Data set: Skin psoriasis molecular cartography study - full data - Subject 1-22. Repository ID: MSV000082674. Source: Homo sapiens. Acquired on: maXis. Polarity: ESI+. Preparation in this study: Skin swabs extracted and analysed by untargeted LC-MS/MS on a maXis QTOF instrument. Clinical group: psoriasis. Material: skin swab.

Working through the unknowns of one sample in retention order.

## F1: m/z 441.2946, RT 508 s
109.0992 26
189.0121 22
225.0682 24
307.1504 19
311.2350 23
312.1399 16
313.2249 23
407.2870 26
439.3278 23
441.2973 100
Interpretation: Best ion formula, uncertain: C26H42NaO4+. This scan alone may not settle the call.

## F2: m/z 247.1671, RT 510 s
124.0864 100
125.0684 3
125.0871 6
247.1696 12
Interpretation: Composition C12H19N6+; not identified further. This scan alone may not settle the call. (p = 0.91).
Peak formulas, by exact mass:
- m/z 124.0864 C6H10N3+ loss of C6H9N3

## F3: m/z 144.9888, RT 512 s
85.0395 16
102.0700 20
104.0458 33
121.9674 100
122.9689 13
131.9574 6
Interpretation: Reads as inorganic or metal-containing ion. (p = 0.80)

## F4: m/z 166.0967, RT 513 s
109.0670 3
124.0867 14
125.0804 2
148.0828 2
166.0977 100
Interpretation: C8H12N3O+; most likely C8H11N3O as [M+H]+. No structure assigned. (p = 0.89).
Peak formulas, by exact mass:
- m/z 124.0867 C6H10N3+ loss of C2H2O
- m/z 166.0977 C8H12N3O+ precursor
Possible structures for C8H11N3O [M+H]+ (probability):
- 0.10 CC(=O)Nc1ccc(C)c(N)n1 (in silico)
- 0.03 CC(=O)Nc1cc(C)cc(N)n1 (in silico)
- 0.87 something else

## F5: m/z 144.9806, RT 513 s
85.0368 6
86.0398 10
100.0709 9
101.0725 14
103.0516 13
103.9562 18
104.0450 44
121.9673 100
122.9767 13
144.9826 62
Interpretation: Best ion formula, uncertain: C2H7ClO3P+. This scan alone may not settle the call. Much of the strong signal is not assigned to this ion.

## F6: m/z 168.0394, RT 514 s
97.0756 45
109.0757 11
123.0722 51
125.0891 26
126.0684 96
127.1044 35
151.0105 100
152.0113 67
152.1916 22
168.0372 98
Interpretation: Not annotated.

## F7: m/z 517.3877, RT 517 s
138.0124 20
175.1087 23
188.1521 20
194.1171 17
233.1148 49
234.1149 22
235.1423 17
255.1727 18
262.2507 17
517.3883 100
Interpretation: Best ion formula, uncertain: C32H53O5+. This scan alone may not settle the call. Much of the strong signal is not assigned to this ion.

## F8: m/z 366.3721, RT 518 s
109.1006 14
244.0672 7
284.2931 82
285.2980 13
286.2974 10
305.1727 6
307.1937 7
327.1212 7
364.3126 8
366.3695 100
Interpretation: Best ion formula, uncertain: C24H48NO+. This scan alone may not settle the call. (p = 0.88).
Peak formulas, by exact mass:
- m/z 109.1006 C8H13+
- m/z 284.2931 C18H38NO+ loss of C6H10
- m/z 366.3695 C24H48NO+ precursor
Possible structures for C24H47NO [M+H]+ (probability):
- 0.16 N-cyclohexyloctadecanamide, CCCCCCCCCCCCCCCCCC(=O)NC1CCCCC1
- 0.04 N-cyclohexyl-7-ethyl-2-pentylundecanamide, CCCCCC(CCCCC(CC)CCCC)C(=O)NC1CCCCC1
- 0.80 something else

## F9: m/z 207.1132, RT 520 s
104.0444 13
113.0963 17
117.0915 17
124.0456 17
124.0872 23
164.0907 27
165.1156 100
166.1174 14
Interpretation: By mass alone: 117.0915 C6H13O2+. Ranked ion formulas (unconfirmed): C11H15N2O2+, score 0.66. The first would be C11H14N2O2 as [M+H]+.

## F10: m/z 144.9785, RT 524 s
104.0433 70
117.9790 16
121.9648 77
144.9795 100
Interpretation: Reads as inorganic or metal-containing ion. This scan alone may not settle the call. (p = 0.66)

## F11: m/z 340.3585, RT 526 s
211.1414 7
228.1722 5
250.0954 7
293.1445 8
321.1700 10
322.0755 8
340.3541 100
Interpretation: Best ion formula, uncertain: C22H46NO+. This scan alone may not settle the call.

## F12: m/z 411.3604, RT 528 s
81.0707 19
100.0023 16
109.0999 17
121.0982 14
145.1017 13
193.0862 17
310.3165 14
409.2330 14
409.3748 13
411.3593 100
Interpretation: Best ion formula, uncertain: C29H47O+. This scan alone may not settle the call.

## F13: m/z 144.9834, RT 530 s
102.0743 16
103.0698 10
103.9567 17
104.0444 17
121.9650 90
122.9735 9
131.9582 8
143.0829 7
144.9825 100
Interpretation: Best ion formula, uncertain: C5H2N2NaS+. This scan alone may not settle the call. Much of the strong signal is not assigned to this ion.

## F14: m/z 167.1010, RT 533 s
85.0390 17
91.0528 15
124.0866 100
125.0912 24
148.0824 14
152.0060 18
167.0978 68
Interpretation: C8H12N3O+; most likely C8H11N3O as [M+H]+. No structure assigned. Likely class: Organonitrogen compounds. What was isolated is the M+1 isotope of that ion. (p = 0.91)

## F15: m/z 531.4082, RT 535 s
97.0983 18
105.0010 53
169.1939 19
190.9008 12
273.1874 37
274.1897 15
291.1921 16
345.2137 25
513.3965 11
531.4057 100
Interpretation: [M+H]+ of C30H58O5S; probably CCCCCCCCCCCCOC(=O)CCSCCC(=O)OCCCCCCC(O)CCCCC or a near isomer.

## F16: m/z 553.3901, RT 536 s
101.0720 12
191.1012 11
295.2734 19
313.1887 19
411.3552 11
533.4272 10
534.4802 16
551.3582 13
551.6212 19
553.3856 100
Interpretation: Best ion formula, uncertain: C33H54NaO5+. This scan alone may not settle the call. Much of the strong signal is not assigned to this ion.

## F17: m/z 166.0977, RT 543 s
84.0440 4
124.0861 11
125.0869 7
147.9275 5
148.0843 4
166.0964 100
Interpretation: Best ion formula, uncertain: C8H12N3O+.

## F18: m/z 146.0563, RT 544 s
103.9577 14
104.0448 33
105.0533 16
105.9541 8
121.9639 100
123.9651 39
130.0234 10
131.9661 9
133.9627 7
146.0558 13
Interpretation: Best ion formula, uncertain: C4H8N3O3+. Much of the strong signal is not assigned to this ion.

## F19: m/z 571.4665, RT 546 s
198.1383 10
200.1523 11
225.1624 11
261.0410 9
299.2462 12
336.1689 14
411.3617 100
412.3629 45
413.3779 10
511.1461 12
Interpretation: Best ion formula, uncertain: C37H63O4+. This scan alone may not settle the call. (p = 0.66).
Peak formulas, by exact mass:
- m/z 225.1624 C17H21+
- m/z 411.3617 C29H47O+ loss of C8H16O3
- m/z 413.3779 C29H49O+ loss of C8H14O3

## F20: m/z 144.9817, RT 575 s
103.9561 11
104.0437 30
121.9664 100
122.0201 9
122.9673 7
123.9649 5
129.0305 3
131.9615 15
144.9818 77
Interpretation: Best ion formula, uncertain: C5H2N2NaS+. This scan alone may not settle the call. Much of the strong signal is not assigned to this ion.

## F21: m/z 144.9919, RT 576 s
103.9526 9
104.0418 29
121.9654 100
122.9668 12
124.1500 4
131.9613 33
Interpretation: Reads as inorganic or metal-containing ion. (p = 0.80)

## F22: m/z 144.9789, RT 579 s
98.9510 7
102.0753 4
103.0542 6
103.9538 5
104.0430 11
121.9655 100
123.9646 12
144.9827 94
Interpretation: Reads as inorganic or metal-containing ion. This scan alone may not settle the call. (p = 0.65)

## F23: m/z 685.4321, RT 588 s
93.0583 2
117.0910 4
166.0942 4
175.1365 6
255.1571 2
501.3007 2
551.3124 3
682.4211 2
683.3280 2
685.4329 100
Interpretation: Best ion formula, uncertain: C42H63NaO4P+. Another ion of the same compound would help confirm this.

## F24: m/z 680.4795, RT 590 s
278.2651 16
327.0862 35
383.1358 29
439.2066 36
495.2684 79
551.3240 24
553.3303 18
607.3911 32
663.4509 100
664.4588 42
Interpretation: Likely Tris(2,4-di-tert-butylphenyl)phosphate, CC(C)(C)c1ccc(OP(=O)(Oc2ccc(C(C)(C)C)cc2C(C)(C)C)Oc2ccc(C(C)(C)C)cc2C(C)(C)C)c(C(C)(C)C)c1 (C42H63O4P, [M+NH4]+). Likely class: Organic phosphoric acids and derivatives. (p = 0.79).
Peak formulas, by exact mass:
- m/z 495.2684 C30H40O4P+ loss of C12H27N
- m/z 551.3240 C34H48O4P+ loss of C8H19N
- m/z 553.3303 C33H48NO4P+•
- m/z 607.3911 C38H56O4P+ loss of C4H11N
- m/z 663.4509 C42H64O4P+ loss of NH3
- m/z 664.4588 C42H65O4P+•
Possible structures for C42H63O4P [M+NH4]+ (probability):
- 0.79 Tris(2,4-di-tert-butylphenyl)phosphate, CC(C)(C)c1ccc(OP(=O)(Oc2ccc(C(C)(C)C)cc2C(C)(C)C)Oc2ccc(C(C)(C)C)cc2C(C)(C)C)c(C(C)(C)C)c1
- 0.21 something else

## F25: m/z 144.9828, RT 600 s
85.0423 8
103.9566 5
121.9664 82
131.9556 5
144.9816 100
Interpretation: Likely iron adduct ion: FeC3H7NO2+. (p = 0.95)
